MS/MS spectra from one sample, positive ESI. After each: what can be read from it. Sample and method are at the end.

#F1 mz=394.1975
72.0813 3
86.0969 18 C5H12N+
120.0809 15 C8H10N+
166.0858 17 C9H12NO2+
183.1122 4
201.1232 100 C9H17N2O3+ (C10H11NO3 lost)
202.1268 7
229.1185 22 C10H17N2O4+ (C9H11NO2 lost)
Assignment: [M+H]+ of C19H27N3O6; a weak lead is Asp-Ile-Phe, CCC(C)C(NC(=O)C(N)CC(=O)O)C(=O)NC(Cc1ccccc1)C(=O)O or something close to it. Estimated probability 0.52. Retention 12.8 min.
Possible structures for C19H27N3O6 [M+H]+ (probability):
- Asp-Ile-Phe, CCC(C)C(NC(=O)C(N)CC(=O)O)C(=O)NC(Cc1ccccc1)C(=O)O, p=52%
- Asp-Leu-Phe, CC(C)CC(NC(=O)C(N)CC(=O)O)C(=O)NC(Cc1ccccc1)C(=O)O, p=7%
- none of these, p=41%

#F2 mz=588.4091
70.0656 7 C4H8N+
72.0812 7 C4H10N+
84.0809 3 C5H10N+
86.0968 11 C5H12N+
120.0807 5 C8H10N+
201.1234 2 C9H17N2O3+
588.4093 100 C30H55N5NaO5+ (precursor)
Assignment: Tentatively O=C1CCCCCNC(=O)CCCCCNC(=O)CCCCCNC(=O)CCCCCNC(=O)CCCCCN1 (C30H55N5O5, [M+Na]+). This ion alone may not settle the call. Estimated probability 0.53. Retention 13.4 min.

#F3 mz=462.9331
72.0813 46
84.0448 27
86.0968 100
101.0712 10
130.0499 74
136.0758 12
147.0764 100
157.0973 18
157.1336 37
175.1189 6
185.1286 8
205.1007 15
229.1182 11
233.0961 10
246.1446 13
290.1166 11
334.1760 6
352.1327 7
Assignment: Low-mass fragments fit 157.1336 C8H17N2O+, 157.0973 C7H13N2O2+, 147.0764 C5H11N2O3+, 136.0758 C8H10NO+, 130.0499 C5H8NO3+, 101.0712 C4H9N2O+, 86.0968 C5H12N+, 84.0448 C4H6NO+, 72.0813 C4H10N+. Retention 13.3 min.

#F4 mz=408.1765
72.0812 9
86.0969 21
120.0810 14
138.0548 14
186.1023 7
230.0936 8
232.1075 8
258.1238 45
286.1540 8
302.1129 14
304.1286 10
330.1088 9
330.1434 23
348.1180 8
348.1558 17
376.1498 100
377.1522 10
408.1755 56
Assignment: Precursor loses C2H4O2 to 348.1558. Low-mass fragments fit 138.0548 C7H8NO2+, 120.0810 C8H10N+, 86.0969 C5H12N+, 72.0812 C4H10N+. Retention 12.9 min.

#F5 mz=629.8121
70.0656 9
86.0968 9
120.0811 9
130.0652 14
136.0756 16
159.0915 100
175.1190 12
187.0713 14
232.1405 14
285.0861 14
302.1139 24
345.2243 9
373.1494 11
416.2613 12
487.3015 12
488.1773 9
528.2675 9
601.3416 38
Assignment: Low-mass fragments fit 159.0915 C10H11N2+, 136.0756 C8H10NO+, 130.0652 C9H8N+, 120.0811 C8H10N+, 86.0968 C5H12N+, 70.0656 C4H8N+. Retention 12.7 min.

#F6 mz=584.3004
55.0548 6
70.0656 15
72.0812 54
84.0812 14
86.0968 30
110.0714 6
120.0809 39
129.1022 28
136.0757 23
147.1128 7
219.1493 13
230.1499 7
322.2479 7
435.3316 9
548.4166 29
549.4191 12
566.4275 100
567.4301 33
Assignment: Low-mass fragments fit 147.1128 C6H15N2O2+, 136.0757 C8H10NO+, 129.1022 C6H13N2O+, 120.0809 C8H10N+, 110.0714 C5H8N3+, 86.0968 C5H12N+, 84.0812 C5H10N+, 72.0812 C4H10N+, 70.0656 C4H8N+, 55.0548 C4H7+. Retention 13.4 min.

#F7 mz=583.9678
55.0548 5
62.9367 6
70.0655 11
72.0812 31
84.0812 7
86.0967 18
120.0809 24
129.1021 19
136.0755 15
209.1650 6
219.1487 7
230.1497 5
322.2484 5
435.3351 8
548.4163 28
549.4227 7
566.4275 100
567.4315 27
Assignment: Low-mass fragments fit 120.0809 C8H10N+, 86.0967 C5H12N+, 84.0812 C5H10N+, 72.0812 C4H10N+, 70.0655 C4H8N+, 55.0548 C4H7+. Retention 13.4 min.

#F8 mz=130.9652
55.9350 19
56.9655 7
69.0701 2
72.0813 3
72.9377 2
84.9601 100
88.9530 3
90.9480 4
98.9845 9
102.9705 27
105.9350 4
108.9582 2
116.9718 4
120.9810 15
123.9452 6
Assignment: Reads as inorganic or metal-containing ion. Estimated probability 0.80. Retention 13.3 min.

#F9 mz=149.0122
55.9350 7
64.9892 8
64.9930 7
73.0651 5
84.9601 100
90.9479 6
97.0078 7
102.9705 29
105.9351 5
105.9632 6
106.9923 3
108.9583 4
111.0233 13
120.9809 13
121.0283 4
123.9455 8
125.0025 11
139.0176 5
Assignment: Likely calcium adduct ion: CaC3H9O4+. Estimated probability 0.72. Retention 13.0 min.

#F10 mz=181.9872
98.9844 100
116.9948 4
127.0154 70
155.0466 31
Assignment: Reads as inorganic or metal-containing ion. This scan alone may not settle the call. Estimated probability 0.78. Retention 13.4 min.

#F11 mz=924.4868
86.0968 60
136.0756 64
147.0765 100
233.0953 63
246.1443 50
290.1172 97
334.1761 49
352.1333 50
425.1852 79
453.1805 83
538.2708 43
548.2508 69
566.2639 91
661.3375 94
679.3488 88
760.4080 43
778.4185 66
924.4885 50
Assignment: Low-mass fragments fit 147.0765 C5H11N2O3+, 136.0756 C8H10NO+, 86.0968 C5H12N+. Retention 13.3 min.

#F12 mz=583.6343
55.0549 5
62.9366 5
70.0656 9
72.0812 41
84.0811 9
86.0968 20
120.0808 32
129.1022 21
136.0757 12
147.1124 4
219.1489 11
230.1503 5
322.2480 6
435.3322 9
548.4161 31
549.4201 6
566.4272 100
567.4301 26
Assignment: Low-mass fragments fit 136.0757 C8H10NO+, 129.1022 C6H13N2O+, 120.0808 C8H10N+, 86.0968 C5H12N+, 84.0811 C5H10N+, 72.0812 C4H10N+, 70.0656 C4H8N+. Retention 13.4 min.

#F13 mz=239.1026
54.0344 11 C3H4N+ (C8H11NO4 lost)
68.0136 30 C3H2NO+ (C8H13NO3 lost)
89.0599 5 C4H9O2+ (C7H6N2O2 lost)
96.0446 5 C5H6NO+ (C6H9NO3 lost)
98.0240 21 C4H4NO2+ (C7H11NO2 lost)
116.0342 6 C4H6NO3+ (C7H9NO lost)
119.0855 7 C9H11+ (C2H4N2O4 lost)
120.0812 5 C8H10N+ (C3H5NO4 lost)
121.0399 7 C6H5N2O+ (C5H10O3 lost)
126.0547 24 C6H8NO2+ (C5H7NO2 lost)
157.0608 6 C6H9N2O3+ (C5H6O lost)
165.0295 83 C7H5N2O3+ (C4H10O lost)
183.0399 100 C7H7N2O4+ (C4H8 lost)
184.0437 7
193.0608 34 C9H9N2O3+ (C2H6O lost)
201.0503 22
211.0712 17 C9H11N2O4+ (C2H4 lost)
221.0915 12 C11H13N2O3+ (H2O lost)
Assignment: Tentatively diethyl 2,4-dicyanopentanedioate, CCOC(=O)C(C#N)CC(C#N)C(=O)OCC (C11H14N2O4, [M+H]+). Class: Carboxylic acids and derivatives. Estimated probability 0.63. Retention 12.9 min.
Possible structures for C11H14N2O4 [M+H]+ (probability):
- diethyl 2,4-dicyanopentanedioate, CCOC(=O)C(C#N)CC(C#N)C(=O)OCC, p=63%
- none of these, p=37%

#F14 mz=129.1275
55.0548 31 C4H7+ (C4H10O lost)
55.9350 29
57.0704 11 C4H9+ (C4H8O lost)
59.0496 14 C3H7O+ (C5H10 lost)
69.0704 95 C5H9+ (C3H8O lost)
71.0859 7 C5H11+ (C3H6O lost)
73.0651 13 C4H9O+ (C4H8 lost)
83.0860 25 C6H11+ (C2H6O lost)
88.9528 11
88.9689 6
99.0035 5
107.0005 5
111.0810 9
111.1167 11 C8H15+ (H2O lost)
113.0192 34
113.0405 4
115.0147 100
127.0348 22
Assignment: Likely formula C8H16O ([M+H]+, ion C8H17O+). Estimated probability 0.95. Retention 12.8 min.
Possible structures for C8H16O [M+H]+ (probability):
- 1-Octen-3-ol, C=CC(O)CCCCC, p=44%
- none of these, p=56%

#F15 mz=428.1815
70.0655 4 C4H8N+
86.0968 15 C5H12N+
88.0399 2
120.0809 32 C8H10N+
130.0650 3
166.0862 12 C9H12NO2+
172.0757 3
175.0865 7 C10H11N2O+
185.1286 3
190.0863 4
199.1806 5
203.1387 3
217.0973 5 C12H13N2O2+
227.1755 5
235.1077 100 C12H15N2O3+ (C10H11NO3 lost)
236.1107 8
263.1021 17 C13H15N2O4+ (C9H11NO2 lost)
313.1526 3
Assignment: Likely Asp-Phe-Phe, NC(CC(=O)O)C(=O)NC(Cc1ccccc1)C(=O)NC(Cc1ccccc1)C(=O)O or a close isomer (C22H25N3O6, [M+H]+). Estimated probability 0.73. Retention 13.1 min.
Possible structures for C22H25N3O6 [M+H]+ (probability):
- Asp-Phe-Phe, NC(CC(=O)O)C(=O)NC(Cc1ccccc1)C(=O)NC(Cc1ccccc1)C(=O)O, p=73%
- none of these, p=27%

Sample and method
Source: Pavona decussata
Acquired on: ThermoTM Q-ExactiveTM mass spectrometer
Preparation in this study: Coral metabolite extracts analysed by UPLC coupled to quadrupole-Orbitrap mass spectrometry (Q Exactive).
Sample metadata: material: coral
Title: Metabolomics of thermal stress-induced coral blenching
